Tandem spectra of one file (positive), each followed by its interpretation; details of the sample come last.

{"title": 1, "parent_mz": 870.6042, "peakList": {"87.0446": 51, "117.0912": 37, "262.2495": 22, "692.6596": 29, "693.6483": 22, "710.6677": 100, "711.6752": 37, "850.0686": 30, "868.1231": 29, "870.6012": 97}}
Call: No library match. Formula: undetermined. Low-mass fragments fit 117.0912 C6H13O2+, 87.0446 C4H7O2+. tR 9.3 min.

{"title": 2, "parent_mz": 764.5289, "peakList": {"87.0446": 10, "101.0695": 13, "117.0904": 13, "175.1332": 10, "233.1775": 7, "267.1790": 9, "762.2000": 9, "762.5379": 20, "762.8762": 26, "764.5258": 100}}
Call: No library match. Formula: undetermined. Low-mass fragments fit 87.0446 C4H7O2+. tR 9.1 min.

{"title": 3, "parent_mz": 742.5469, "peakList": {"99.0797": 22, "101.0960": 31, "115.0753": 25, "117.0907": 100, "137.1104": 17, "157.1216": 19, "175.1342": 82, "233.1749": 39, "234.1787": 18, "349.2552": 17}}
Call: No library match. Formula: undetermined. Low-mass fragments fit 115.0753 C6H11O2+. tR 9.3 min.

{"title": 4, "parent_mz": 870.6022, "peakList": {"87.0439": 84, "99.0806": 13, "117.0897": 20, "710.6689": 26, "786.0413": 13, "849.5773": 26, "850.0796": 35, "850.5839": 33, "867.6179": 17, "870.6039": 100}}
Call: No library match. Formula: undetermined. Low-mass fragments fit 99.0806 C6H11O+, 87.0439 C4H7O2+. tR 9.4 min.

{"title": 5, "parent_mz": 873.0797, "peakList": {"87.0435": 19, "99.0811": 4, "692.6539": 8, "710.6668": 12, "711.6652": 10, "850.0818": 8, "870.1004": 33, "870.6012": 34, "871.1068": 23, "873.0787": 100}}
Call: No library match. Formula: undetermined. Low-mass fragments fit 99.0811 C6H11O+, 87.0435 C4H7O2+. tR 9.4 min.

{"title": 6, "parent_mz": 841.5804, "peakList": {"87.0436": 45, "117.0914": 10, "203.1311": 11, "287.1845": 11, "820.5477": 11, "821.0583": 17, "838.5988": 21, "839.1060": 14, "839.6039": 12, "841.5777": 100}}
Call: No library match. Formula: undetermined. Low-mass fragments fit 117.0914 C6H13O2+, 87.0436 C4H7O2+. tR 9.2 min.

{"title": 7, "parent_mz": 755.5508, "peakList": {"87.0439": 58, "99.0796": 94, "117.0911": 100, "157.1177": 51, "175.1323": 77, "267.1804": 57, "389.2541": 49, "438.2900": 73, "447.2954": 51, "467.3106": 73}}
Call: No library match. Formula: undetermined. Low-mass fragments fit 117.0911 C6H13O2+, 87.0439 C4H7O2+. tR 9.2 min.

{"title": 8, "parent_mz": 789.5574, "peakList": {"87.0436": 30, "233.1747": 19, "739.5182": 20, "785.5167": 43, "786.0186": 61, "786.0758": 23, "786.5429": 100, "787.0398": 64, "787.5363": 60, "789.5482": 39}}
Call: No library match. Formula: undetermined. Low-mass fragments fit 87.0436 C4H7O2+. tR 9.5 min.

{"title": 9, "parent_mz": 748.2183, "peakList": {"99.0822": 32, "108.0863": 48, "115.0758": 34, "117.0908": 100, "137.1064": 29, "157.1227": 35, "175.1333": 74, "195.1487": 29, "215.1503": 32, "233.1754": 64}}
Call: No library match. Formula: undetermined. Low-mass fragments fit 157.1227 C9H17O2+, 137.1064 C8H13N2+, 115.0758 C6H11O2+. tR 9.4 min.

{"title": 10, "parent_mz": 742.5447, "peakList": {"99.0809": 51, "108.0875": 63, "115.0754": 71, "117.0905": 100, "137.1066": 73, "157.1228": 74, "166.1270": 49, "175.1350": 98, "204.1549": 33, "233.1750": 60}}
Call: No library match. Formula: undetermined. Low-mass fragments fit 157.1228 C9H17O2+, 137.1066 C8H13N2+, 115.0754 C6H11O2+, 99.0809 C6H11O+. tR 9.3 min.

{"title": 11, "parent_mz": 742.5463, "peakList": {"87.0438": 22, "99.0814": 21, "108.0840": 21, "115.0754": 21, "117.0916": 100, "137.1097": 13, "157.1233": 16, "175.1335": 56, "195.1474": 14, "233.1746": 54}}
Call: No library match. Formula: undetermined. Low-mass fragments fit 117.0916 C6H13O2+, 115.0754 C6H11O2+, 87.0438 C4H7O2+. tR 9.4 min.

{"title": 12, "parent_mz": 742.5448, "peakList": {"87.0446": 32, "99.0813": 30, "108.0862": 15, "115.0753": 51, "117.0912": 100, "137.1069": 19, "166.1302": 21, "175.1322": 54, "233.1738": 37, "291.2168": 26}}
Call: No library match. Formula: undetermined. Low-mass fragments fit 137.1069 C8H13N2+, 117.0912 C6H13O2+, 115.0753 C6H11O2+, 87.0446 C4H7O2+. tR 9.4 min.

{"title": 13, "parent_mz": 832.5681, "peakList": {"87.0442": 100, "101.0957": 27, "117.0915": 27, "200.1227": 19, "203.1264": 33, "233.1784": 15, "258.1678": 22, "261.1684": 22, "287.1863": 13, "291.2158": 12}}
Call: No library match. Formula: undetermined. Low-mass fragments fit 117.0915 C6H13O2+, 87.0442 C4H7O2+. tR 9.2 min.

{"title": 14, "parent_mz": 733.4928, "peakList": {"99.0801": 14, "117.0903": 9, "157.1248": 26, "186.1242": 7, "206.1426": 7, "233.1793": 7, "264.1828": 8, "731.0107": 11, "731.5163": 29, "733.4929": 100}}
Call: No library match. Formula: undetermined. tR 9.1 min.

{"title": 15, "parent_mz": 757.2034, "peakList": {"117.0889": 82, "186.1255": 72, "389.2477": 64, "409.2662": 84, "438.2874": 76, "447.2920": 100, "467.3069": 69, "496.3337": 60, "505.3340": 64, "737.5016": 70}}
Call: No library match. Formula: undetermined. tR 9.2 min.

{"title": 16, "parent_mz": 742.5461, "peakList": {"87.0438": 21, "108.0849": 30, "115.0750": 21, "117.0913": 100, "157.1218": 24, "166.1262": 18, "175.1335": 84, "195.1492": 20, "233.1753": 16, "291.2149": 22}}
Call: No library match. Formula: undetermined. Low-mass fragments fit 117.0913 C6H13O2+, 87.0438 C4H7O2+. tR 9.3 min.

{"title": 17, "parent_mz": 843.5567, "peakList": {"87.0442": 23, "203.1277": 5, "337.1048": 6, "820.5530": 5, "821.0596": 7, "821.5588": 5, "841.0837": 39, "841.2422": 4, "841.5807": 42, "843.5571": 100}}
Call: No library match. Formula: undetermined. Low-mass fragments fit 87.0442 C4H7O2+. tR 9.2 min.

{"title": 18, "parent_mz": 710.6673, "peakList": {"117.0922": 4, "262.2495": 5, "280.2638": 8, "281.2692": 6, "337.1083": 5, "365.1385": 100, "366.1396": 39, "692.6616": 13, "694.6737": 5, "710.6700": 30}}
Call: Composition C44H88NO5+; not identified further. tR 9.2 min.

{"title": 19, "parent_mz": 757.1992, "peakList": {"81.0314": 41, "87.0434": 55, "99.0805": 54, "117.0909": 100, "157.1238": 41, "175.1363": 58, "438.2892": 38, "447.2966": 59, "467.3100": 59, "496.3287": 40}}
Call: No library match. Formula: undetermined. Low-mass fragments fit 117.0909 C6H13O2+, 99.0805 C6H11O+, 87.0434 C4H7O2+. tR 9.2 min.

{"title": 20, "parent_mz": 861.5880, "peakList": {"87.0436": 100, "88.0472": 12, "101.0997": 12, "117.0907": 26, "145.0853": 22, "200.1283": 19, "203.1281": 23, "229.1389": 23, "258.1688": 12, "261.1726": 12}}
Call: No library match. Formula: undetermined. Low-mass fragments fit 87.0436 C4H7O2+. tR 9.4 min.

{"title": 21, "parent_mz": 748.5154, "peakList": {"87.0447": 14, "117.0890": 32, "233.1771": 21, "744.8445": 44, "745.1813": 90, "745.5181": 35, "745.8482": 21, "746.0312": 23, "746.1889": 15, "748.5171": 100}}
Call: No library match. Formula: undetermined. Low-mass fragments fit 87.0447 C4H7O2+. tR 9.1 min.

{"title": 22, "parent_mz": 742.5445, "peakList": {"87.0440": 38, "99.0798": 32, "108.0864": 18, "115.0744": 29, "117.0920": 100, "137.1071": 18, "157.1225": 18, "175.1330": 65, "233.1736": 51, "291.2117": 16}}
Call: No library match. Formula: undetermined. Low-mass fragments fit 157.1225 C9H17O2+, 137.1071 C8H13N2+, 87.0440 C4H7O2+. tR 9.3 min.

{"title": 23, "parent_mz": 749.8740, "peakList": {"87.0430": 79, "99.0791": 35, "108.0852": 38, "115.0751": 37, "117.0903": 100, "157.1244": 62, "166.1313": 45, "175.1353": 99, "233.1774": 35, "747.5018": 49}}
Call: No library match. Formula: undetermined. tR 9.2 min.

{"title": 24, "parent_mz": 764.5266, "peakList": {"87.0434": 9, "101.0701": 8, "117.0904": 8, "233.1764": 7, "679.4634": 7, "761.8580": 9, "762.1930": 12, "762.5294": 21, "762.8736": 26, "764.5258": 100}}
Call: Best ion formula, uncertain: C43H75NO8P+. A better scan would help confirm this. tR 9.2 min.

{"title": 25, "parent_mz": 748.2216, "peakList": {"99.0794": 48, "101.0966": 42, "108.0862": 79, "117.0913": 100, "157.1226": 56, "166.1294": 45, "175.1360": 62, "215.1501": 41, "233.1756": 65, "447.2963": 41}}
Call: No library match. Formula: undetermined. Low-mass fragments fit 157.1226 C9H17O2+, 117.0913 C6H13O2+, 101.0966 C6H13O+. tR 9.4 min.

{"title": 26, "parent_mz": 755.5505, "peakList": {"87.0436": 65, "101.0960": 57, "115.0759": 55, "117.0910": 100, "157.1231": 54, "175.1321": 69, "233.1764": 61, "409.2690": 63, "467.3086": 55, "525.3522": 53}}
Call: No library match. Formula: undetermined. Low-mass fragments fit 117.0910 C6H13O2+, 115.0759 C6H11O2+, 87.0436 C4H7O2+. tR 9.3 min.

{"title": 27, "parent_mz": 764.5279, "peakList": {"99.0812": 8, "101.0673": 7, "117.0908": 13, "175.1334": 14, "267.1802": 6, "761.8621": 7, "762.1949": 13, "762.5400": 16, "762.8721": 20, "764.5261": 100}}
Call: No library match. Formula: undetermined. Low-mass fragments fit 99.0812 C6H11O+. tR 9.1 min.

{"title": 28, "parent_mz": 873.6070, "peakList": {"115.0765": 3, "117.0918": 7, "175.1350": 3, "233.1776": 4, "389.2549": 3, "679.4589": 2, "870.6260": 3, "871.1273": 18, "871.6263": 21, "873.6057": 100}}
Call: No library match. Formula: undetermined. Low-mass fragments fit 117.0918 C6H13O2+. tR 9.1 min.

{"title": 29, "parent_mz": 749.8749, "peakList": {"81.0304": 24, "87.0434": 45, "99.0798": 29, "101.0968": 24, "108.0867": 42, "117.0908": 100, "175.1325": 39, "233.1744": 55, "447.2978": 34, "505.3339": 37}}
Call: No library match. Formula: undetermined. Low-mass fragments fit 101.0968 C6H13O+, 87.0434 C4H7O2+. tR 9.2 min.

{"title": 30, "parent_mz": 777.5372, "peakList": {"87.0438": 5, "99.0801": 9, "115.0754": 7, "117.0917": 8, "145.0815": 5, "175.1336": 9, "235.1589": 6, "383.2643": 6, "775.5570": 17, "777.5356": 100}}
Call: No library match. Formula: undetermined. Low-mass fragments fit 117.0917 C6H13O2+, 115.0754 C6H11O2+, 87.0438 C4H7O2+. tR 9.3 min.

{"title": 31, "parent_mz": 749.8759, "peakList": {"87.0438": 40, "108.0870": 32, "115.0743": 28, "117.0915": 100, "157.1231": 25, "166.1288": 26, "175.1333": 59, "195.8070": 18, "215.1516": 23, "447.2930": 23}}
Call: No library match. Formula: undetermined. Low-mass fragments fit 117.0915 C6H13O2+, 87.0438 C4H7O2+. tR 9.2 min.

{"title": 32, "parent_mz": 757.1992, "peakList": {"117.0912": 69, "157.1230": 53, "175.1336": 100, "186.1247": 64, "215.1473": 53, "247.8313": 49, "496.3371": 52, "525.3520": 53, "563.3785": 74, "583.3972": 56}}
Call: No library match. Formula: undetermined. Low-mass fragments fit 157.1230 C9H17O2+, 117.0912 C6H13O2+. tR 9.2 min.

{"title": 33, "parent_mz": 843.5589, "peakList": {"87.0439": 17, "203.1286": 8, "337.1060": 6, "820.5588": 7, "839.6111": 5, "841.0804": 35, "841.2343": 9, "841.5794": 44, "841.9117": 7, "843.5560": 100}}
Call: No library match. Formula: undetermined. Low-mass fragments fit 87.0439 C4H7O2+. tR 9.2 min.

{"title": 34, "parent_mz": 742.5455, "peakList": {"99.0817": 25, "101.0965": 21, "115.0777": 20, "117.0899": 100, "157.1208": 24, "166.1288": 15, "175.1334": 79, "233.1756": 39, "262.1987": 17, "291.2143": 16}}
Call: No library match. Formula: undetermined. Low-mass fragments fit 101.0965 C6H13O+. tR 9.3 min.

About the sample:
Mass spectrometer: maXis
Run type: blank
Dataset: Danone fermentation study
Accession: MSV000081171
